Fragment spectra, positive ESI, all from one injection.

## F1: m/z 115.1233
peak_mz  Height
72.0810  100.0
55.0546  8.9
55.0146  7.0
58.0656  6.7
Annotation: Likely formula C6H14N2 ([M+H]+, ion C6H15N2+). RT 14.1 min. Collision energy 30.
Peak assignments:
55.0546: C4H7+ loss of C2H8N2
58.0656: C3H8N+ loss of C3H7N
72.0810: C4H10N+ loss of C2H5N

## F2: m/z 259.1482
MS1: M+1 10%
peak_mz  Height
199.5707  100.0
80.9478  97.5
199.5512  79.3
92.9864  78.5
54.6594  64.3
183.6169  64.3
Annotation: Reads as inorganic or metal-containing ion. This scan alone may not settle the call. RT 14.1 min. Collision energy 30.

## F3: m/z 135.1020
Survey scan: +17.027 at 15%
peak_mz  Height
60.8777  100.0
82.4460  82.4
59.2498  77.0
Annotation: Composition C6H15O3+; not identified further. This scan alone may not settle the call. Some main peaks are unassigned, so the spectrum may be mixed. RT 14.1 min. Collision energy 30.

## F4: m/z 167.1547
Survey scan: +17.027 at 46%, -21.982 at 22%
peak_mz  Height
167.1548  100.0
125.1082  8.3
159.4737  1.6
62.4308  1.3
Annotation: Composition C10H19N2+; not identified further. This scan alone may not settle the call. RT 14.1 min. Collision energy 30.
Peak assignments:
125.1082: C7H13N2+ loss of C3H6
167.1548: C10H19N2+ precursor

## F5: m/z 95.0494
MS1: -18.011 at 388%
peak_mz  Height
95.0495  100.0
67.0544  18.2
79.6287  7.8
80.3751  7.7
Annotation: Tentatively Phenol, Oc1ccccc1 (C6H6O, [M+H]+). This scan alone may not settle the call. RT 14.1 min. Collision energy 30.
Peak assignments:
67.0544: C5H7+ loss of CO
95.0495: C6H7O+ precursor
Chance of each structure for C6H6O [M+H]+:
Phenol, Oc1ccccc1, p=64%
bicyclo[2.2.0]hex-5-en-2-one, O=C1CC2C=CC12, p=3%
not listed, p=33%

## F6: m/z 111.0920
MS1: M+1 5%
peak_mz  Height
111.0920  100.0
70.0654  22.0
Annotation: Composition C6H11N2+; not identified further. This scan alone may not settle the call. RT 14.1 min. Collision energy 30.
Peak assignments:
70.0654: C4H8N+ loss of C2H3N
111.0920: C6H11N2+ precursor

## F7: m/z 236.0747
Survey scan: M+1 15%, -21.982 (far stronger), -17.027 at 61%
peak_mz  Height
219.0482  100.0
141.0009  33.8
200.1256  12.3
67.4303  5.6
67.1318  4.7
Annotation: Composition C12H14NO2S+; not identified further. RT 14.1 min. Collision energy 30.
Peak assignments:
141.0009: C6H5O2S+ loss of C6H9N
219.0482: C12H11O2S+ loss of NH3

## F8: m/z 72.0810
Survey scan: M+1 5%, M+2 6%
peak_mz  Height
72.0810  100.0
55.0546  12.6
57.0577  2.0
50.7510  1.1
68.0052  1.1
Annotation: Composition C4H10N+; not identified further. RT 14.1 min. Collision energy 30.
Peak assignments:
55.0546: C4H7+ loss of NH3
72.0810: C4H10N+ precursor

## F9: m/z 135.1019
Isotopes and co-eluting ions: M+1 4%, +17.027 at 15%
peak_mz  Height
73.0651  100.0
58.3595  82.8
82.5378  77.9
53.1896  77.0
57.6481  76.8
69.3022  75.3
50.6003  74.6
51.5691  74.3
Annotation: Composition C6H15O3+; not identified further. This scan alone may not settle the call. Some main peaks are unassigned, so the spectrum may be mixed. RT 14.1 min. Collision energy 30.

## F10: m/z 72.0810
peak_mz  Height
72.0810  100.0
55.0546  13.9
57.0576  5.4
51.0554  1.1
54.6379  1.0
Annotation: Likely formula C4H9N ([M+H]+, ion C4H10N+). RT 14.2 min. Collision energy 30.
Peak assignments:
55.0546: C4H7+ loss of NH3
72.0810: C4H10N+ precursor
Chance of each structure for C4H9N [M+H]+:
Pyrrolidine, C1CCNC1, p=14%
not listed, p=86%

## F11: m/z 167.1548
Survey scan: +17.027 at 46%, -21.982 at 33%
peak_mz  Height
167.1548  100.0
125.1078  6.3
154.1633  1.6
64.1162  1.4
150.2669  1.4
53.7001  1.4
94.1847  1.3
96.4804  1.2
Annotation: Composition C10H19N2+; not identified further. This scan alone may not settle the call. RT 14.2 min. Collision energy 30.

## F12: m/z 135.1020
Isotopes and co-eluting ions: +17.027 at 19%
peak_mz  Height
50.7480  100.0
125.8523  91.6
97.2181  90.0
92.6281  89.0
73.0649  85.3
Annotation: Composition C6H15O3+; not identified further. This scan alone may not settle the call. Some main peaks are unassigned, so the spectrum may be mixed. RT 14.2 min. Collision energy 30.

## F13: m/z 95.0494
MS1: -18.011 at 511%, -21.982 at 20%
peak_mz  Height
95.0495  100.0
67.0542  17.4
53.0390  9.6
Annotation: Likely formula C6H6O ([M+H]+, ion C6H7O+). RT 14.2 min. Collision energy 30.
Peak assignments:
53.0390: C4H5+ loss of C2H2O
67.0542: C5H7+ loss of CO
95.0495: C6H7O+ precursor
Chance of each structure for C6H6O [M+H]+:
Phenol, Oc1ccccc1, p=41%
bicyclo[2.2.0]hex-5-en-2-one, O=C1CC2C=CC12, p=4%
not listed, p=55%

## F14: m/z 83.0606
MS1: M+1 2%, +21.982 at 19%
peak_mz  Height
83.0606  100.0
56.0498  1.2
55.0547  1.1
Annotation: Likely formula C4H6N2 ([M+H]+, ion C4H7N2+). RT 14.2 min. Collision energy 30.
Peak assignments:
56.0498: C3H6N+ loss of HCN
83.0606: C4H7N2+ precursor
Chance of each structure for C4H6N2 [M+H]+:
Fomepizole, Cc1cn[nH]c1, p=35%
4-methylimidazole, Cc1cnc[nH]1, p=5%
N-methylpyrazole, Cn1cccn1, p=4%
5-methyl-1H-pyrazole, Cc1ccn[nH]1, p=3%
1-Methylimidazole, Cn1ccnc1, p=3%
not listed, p=50%

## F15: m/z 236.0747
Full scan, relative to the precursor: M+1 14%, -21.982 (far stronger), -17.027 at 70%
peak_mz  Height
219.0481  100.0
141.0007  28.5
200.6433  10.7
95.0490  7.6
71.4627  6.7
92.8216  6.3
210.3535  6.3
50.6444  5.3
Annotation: C12H10O2S, seen as [M+NH4]+; assigned to Diphenylsulfone, O=S(=O)(c1ccccc1)c1ccccc1. RT 14.2 min. Collision energy 30.
Peak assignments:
95.0490: C6H7O+ loss of C6H7NOS
141.0007: C6H5O2S+ loss of C6H9N
219.0481: C12H11O2S+ loss of NH3
Chance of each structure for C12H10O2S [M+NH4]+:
Diphenylsulfone, O=S(=O)(c1ccccc1)c1ccccc1, p=95%
not listed, p=5%

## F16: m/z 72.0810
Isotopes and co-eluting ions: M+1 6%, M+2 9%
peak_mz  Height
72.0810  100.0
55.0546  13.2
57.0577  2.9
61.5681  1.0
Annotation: Composition C4H10N+; not identified further. RT 14.2 min. Collision energy 30.
Peak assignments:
55.0546: C4H7+ loss of NH3
72.0810: C4H10N+ precursor

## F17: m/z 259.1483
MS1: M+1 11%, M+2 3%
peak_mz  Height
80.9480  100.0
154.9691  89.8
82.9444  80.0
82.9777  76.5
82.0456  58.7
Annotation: Reads as inorganic or metal-containing ion. This scan alone may not settle the call. RT 14.2 min. Collision energy 30.

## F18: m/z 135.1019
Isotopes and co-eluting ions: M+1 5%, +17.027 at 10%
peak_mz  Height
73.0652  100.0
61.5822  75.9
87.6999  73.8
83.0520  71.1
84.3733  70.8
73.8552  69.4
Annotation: Composition C6H15O3+; not identified further. This scan alone may not settle the call. Some main peaks are unassigned, so the spectrum may be mixed. RT 14.2 min. Collision energy 30.

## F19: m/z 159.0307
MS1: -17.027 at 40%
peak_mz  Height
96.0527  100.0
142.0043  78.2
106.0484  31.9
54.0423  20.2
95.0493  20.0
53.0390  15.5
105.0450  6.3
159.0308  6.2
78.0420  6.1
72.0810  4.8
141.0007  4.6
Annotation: Neutral losses: NH3 to 142.0043. Low-mass fragments fit 95.0493 C6H7O+, 53.0390 C4H5+. RT 14.2 min. Collision energy 30.

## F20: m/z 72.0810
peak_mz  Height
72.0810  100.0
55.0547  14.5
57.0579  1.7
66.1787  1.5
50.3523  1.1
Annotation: Composition C4H10N+; not identified further. RT 14.3 min. Collision energy 30.
Peak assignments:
55.0547: C4H7+ loss of NH3
72.0810: C4H10N+ precursor

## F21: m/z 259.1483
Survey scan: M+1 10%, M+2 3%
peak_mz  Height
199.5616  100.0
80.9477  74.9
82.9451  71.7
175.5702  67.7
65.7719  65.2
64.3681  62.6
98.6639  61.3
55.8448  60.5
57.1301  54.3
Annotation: Reads as inorganic or metal-containing ion. This scan alone may not settle the call. RT 14.3 min. Collision energy 30.

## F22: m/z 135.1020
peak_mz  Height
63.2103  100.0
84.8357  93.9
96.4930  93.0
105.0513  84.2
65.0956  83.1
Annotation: Composition C6H15O3+; not identified further. This scan alone may not settle the call. Some main peaks are unassigned, so the spectrum may be mixed. RT 14.3 min. Collision energy 30.

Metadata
Organism or sample type: Homo sapiens
Mass spectrometer: Thermo Q Exactive Plus Orbitrap
Run details: method: HILIC, positive mode; time: time point 9; material: jejunum lumen supernatant; factor: Time point 9
Project: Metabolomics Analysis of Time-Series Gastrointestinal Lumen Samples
